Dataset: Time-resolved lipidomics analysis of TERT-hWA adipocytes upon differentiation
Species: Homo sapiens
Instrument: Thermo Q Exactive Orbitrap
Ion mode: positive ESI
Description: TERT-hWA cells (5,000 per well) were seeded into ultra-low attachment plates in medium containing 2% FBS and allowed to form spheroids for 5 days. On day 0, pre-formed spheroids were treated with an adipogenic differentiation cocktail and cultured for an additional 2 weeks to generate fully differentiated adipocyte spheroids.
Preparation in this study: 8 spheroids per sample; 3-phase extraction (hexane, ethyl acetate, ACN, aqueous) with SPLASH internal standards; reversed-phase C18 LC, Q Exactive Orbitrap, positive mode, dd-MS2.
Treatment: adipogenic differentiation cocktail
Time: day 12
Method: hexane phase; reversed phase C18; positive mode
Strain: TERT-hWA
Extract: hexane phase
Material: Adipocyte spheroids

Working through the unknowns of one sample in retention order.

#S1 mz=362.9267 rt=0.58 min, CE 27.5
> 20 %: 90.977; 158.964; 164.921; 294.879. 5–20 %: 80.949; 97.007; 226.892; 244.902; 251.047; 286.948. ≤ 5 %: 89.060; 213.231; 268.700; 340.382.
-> Likely inorganic or metal-containing ion. The spectrum may be mixed.

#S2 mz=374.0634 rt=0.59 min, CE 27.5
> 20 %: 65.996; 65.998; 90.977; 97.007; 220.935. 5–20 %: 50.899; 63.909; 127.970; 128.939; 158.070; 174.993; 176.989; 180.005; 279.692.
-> Likely inorganic or metal-containing ion. This scan alone may not settle the call.

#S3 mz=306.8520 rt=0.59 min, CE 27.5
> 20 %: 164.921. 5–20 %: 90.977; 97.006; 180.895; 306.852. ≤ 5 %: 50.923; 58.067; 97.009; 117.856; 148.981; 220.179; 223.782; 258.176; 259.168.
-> Likely inorganic or metal-containing ion.

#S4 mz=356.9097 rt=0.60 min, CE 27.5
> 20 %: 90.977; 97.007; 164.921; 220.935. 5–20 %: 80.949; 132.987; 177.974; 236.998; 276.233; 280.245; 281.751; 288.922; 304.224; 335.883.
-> Likely inorganic or metal-containing ion.

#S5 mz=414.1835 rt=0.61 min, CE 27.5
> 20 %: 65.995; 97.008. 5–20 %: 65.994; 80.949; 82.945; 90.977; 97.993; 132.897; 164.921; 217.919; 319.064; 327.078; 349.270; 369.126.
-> Formula candidates: C23H29NO4P+, score 0.24.

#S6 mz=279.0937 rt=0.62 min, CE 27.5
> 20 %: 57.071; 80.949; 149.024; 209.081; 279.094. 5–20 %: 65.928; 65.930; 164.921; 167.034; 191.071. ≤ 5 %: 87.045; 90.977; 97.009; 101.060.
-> Tentative composition C18H16OP+. Some main peaks are unassigned, so the spectrum may be mixed. The spectrum may be mixed.

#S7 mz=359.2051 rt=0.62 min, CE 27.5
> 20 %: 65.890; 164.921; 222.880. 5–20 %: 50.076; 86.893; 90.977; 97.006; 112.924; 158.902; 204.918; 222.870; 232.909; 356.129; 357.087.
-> Tentative composition C21H28NO4+. What was isolated is the M+1 isotope of that ion.

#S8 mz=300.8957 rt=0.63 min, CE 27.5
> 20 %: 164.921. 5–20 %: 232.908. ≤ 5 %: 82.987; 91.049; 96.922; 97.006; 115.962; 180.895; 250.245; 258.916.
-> Likely inorganic or metal-containing ion. The spectrum may be mixed.

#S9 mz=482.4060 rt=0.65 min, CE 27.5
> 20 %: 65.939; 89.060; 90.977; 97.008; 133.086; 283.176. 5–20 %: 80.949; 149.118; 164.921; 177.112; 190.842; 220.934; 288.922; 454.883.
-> C25H56NO7+; most likely C25H52O7 as [M+NH4]+. No structure assigned. This scan alone may not settle the call.
Annotated peaks: 149.118 C7H17O3+ | 283.176 C12H27O7+ (loss of C13H29N)
Ranked candidates for C25H52O7 [M+NH4]+: 26% CCCCCCCCCCCCCOCCOCCOCCOCCOCCOCCO | 4% CC(C)CCCCCCCCCCOCCOCCOCCOCCOCCOCCO | 3% CCCCCCCCCCCC(C)OCCOCCOCCOCCOCCOCCO (in silico) | 67% not listed

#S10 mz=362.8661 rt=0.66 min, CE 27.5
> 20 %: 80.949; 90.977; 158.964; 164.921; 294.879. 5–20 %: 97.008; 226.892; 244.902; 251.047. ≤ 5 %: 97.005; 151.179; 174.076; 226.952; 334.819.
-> Likely inorganic or metal-containing ion. The spectrum may be mixed.

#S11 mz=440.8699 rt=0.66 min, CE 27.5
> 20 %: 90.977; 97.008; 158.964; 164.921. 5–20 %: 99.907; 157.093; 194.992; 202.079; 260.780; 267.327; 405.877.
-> Likely inorganic or metal-containing ion.

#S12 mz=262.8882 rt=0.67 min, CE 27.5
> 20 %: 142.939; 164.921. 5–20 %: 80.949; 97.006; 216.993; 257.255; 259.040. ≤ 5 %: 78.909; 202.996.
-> Likely inorganic or metal-containing ion. The spectrum may be mixed.

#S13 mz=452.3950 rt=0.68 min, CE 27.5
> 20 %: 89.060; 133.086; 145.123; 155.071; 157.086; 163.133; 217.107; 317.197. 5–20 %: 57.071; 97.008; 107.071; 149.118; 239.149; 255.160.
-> C24H54NO6+; most likely C24H50O6 as [M+NH4]+. No structure assigned. The spectrum may be mixed.
Annotated peaks: 57.071 C4H9+ | 107.071 C4H11O3+ | 145.123 C8H17O2+ | 149.118 C7H17O3+ | 155.071 C8H11O3+ | 157.086 C8H13O3+ | 163.133 C8H19O3+ | 239.149 C10H23O6+
Ranked candidates for C24H50O6 [M+NH4]+: 18% CCCCCCCCCCCCCCOCCOCCOCCOCCOCCO | 9% CCCCCCCCCCOCCOCCOCCOCCOCCOCCCC | 73% not listed

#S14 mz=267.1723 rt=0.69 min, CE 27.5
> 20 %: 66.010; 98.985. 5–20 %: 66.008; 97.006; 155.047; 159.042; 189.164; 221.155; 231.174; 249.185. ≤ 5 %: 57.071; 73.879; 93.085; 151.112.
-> C12H28O4P+; most likely C12H27O4P as [M+H]+. No structure assigned. Likely class: Organic phosphoric acids and derivatives. The spectrum may be mixed.
Annotated peaks: 66.010 C4H2O+• | 97.006 CH6O3P+ (loss of C11H22O) | 98.985 H4O4P+ (loss of C12H24) | 155.047 C4H12O4P+ (loss of C8H16)
Ranked candidates for C12H27O4P [M+H]+: 33% Tributyl phosphate, CCCCOP(=O)(OCCCC)OCCCC | 10% Triisobutyl phosphate, CC(C)COP(=O)(OCC(C)C)OCC(C)C | 57% not listed

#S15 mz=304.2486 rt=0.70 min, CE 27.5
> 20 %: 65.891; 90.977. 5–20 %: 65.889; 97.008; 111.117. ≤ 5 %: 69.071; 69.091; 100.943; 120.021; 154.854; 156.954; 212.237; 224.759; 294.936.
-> Ion formula C16H34NO4+; adduct and structure open. This scan alone may not settle the call. Some main peaks are unassigned, so the spectrum may be mixed. The spectrum may be mixed.

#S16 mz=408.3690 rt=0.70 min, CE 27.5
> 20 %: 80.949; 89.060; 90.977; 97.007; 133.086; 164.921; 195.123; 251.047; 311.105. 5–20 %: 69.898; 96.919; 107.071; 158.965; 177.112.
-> Tentative composition C22H50NO5+. The call may need more than this one scan. Some main peaks are unassigned, so the spectrum may be mixed. The spectrum may be mixed.

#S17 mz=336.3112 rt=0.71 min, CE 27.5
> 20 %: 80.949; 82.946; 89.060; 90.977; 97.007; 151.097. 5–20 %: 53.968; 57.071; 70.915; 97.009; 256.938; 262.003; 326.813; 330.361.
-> Tentative composition C18H42NO4+. This scan alone may not settle the call. Some main peaks are unassigned, so the spectrum may be mixed. The spectrum may be mixed.

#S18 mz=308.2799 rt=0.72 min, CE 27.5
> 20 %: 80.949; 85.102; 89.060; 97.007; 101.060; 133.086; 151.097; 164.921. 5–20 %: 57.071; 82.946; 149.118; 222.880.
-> C16H38NO4+; most likely C16H34O4 as [M+NH4]+. No structure assigned.

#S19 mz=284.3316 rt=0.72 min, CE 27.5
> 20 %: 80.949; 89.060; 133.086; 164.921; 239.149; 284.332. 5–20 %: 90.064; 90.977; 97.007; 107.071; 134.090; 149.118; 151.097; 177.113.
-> Tentative composition C19H42N+. Some main peaks are unassigned, so the spectrum may be mixed. The spectrum may be mixed.

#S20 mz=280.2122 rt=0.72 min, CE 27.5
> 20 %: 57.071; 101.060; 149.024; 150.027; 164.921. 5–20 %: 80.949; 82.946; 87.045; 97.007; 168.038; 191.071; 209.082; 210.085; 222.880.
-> Tentative composition C13H30NO5+. The spectrum may be mixed.

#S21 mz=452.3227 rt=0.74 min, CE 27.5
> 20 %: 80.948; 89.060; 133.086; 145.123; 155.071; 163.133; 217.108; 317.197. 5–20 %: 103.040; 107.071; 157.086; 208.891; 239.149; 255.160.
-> Likely Bis[2-(2-butoxyethoxy)ethyl] hexandioate, CCCCOCCOCCOC(=O)CCCCC(=O)OCCOCCOCCCC (C22H42O8, [M+NH4]+).
Annotated peaks: 89.060 C4H9O2+ | 103.040 C4H7O3+ | 107.071 C4H11O3+ | 133.086 C6H13O3+ | 145.123 C8H17O2+ | 155.071 C8H11O3+ | 157.086 C8H13O3+ | 163.133 C8H19O3+ | 217.108 C10H17O5+ | 239.149 C10H23O6+
Ranked candidates for C22H42O8 [M+NH4]+: 70% Bis[2-(2-butoxyethoxy)ethyl] hexandioate, CCCCOCCOCCOC(=O)CCCCC(=O)OCCOCCOCCCC | 30% not listed

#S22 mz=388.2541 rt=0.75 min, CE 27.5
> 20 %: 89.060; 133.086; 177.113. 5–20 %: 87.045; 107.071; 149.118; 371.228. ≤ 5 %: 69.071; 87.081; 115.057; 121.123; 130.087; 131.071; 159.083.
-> Likely Octaethylene glycol, OCCOCCOCCOCCOCCOCCOCCOCCO (C16H34O9, [M+NH4]+). Likely class: Organooxygen compounds.
Annotated peaks: 87.045 C4H7O2+ | 89.060 C4H9O2+ | 107.071 C4H11O3+ | 133.086 C6H13O3+ | 149.118 C7H17O3+ | 177.113 C8H17O4+ | 371.228 C16H35O9+ (loss of NH3)
Ranked candidates for C16H34O9 [M+NH4]+: 89% Octaethylene glycol, OCCOCCOCCOCCOCCOCCOCCOCCO | 11% not listed

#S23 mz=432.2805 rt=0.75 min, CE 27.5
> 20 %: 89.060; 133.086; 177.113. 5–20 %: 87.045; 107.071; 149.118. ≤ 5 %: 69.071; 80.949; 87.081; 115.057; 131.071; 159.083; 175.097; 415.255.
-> Likely Nonaethylene glycol, OCCOCCOCCOCCOCCOCCOCCOCCOCCO (C18H38O10, [M+NH4]+). Likely class: Organooxygen compounds.
Annotated peaks: 87.045 C4H7O2+ | 89.060 C4H9O2+ | 107.071 C4H11O3+ | 131.071 C6H11O3+ | 133.086 C6H13O3+ | 149.118 C7H17O3+ | 177.113 C8H17O4+
Ranked candidates for C18H38O10 [M+NH4]+: 86% Nonaethylene glycol, OCCOCCOCCOCCOCCOCCOCCOCCOCCO | 14% not listed

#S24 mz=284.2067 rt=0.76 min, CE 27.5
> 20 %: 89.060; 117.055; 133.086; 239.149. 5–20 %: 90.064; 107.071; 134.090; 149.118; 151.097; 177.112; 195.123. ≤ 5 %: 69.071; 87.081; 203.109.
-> Tentatively 3,6,9,12,15-Pentaoxaheptadecan-1-ol, CCOCCOCCOCCOCCOCCO (C12H26O6, [M+NH4]+). Likely class: Organooxygen compounds.
Annotated peaks: 87.081 C5H11O+ (loss of C7H19NO5) | 89.060 C4H9O2+ (loss of C8H21NO4) | 107.071 C4H11O3+ (loss of C8H19NO3) | 117.055 C5H9O3+ (loss of C7H21NO3) | 133.086 C6H13O3+ (loss of C6H17NO3) | 149.118 C7H17O3+ (loss of C5H13NO3) | 151.097 C6H15O4+ (loss of C6H15NO2) | 195.123 C8H19O5+ (loss of C4H11NO) | 239.149 C10H23O6+ (loss of C2H7N)
Ranked candidates for C12H26O6 [M+NH4]+: 53% 3,6,9,12,15-Pentaoxaheptadecan-1-ol, CCOCCOCCOCCOCCOCCO | 47% not listed

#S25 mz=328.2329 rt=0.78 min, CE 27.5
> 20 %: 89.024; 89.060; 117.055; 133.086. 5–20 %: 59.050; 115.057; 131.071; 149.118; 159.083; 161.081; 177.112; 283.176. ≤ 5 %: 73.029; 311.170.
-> Tentative composition C14H34NO7+. The spectrum may be mixed.
Annotated peaks: 59.050 C3H7O+ | 73.029 C3H5O2+ | 89.024 C3H5O3+ | 89.060 C4H9O2+ | 117.055 C5H9O3+ | 131.071 C6H11O3+ (loss of C8H23NO4) | 133.086 C6H13O3+ (loss of C8H21NO4) | 149.118 C7H17O3+ (loss of C7H17NO4) | 161.081 C7H13O4+ (loss of C7H21NO3) | 177.112 C8H17O4+ (loss of C6H17NO3) | 283.176 C12H27O7+ (loss of C2H7N)

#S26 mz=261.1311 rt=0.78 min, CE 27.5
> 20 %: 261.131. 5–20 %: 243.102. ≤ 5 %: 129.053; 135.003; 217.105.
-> Ion formula C10H22NaO6+; adduct and structure open.

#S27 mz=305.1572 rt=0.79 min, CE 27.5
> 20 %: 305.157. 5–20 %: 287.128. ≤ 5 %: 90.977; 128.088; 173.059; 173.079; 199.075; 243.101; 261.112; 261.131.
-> Ion formula C12H26NaO7+; adduct and structure open.

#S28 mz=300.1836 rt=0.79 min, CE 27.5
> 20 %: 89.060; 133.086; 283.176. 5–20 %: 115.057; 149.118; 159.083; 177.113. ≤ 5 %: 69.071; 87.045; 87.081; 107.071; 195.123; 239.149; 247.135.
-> C12H28NO7+; most likely C12H24O7 as [M+NH4]+. No structure assigned. What was isolated is the M+2 isotope of that ion. The spectrum may be mixed.

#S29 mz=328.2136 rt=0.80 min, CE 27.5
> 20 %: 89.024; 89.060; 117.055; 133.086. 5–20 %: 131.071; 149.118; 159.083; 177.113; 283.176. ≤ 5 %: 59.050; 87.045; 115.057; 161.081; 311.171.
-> Fragments with one fitting formula: 149.118 C7H17O3+, 133.086 C6H13O3+, 131.071 C6H11O3+, 117.055 C5H9O3+, 89.060 C4H9O2+, 89.024 C3H5O3+. Often a marker: 133.086 (polyethylene glycol unit), 89.060 (polyethylene glycol unit); isomers are possible. Formula candidates: C17H30NO5+, score 0.13. The spectrum may be mixed.
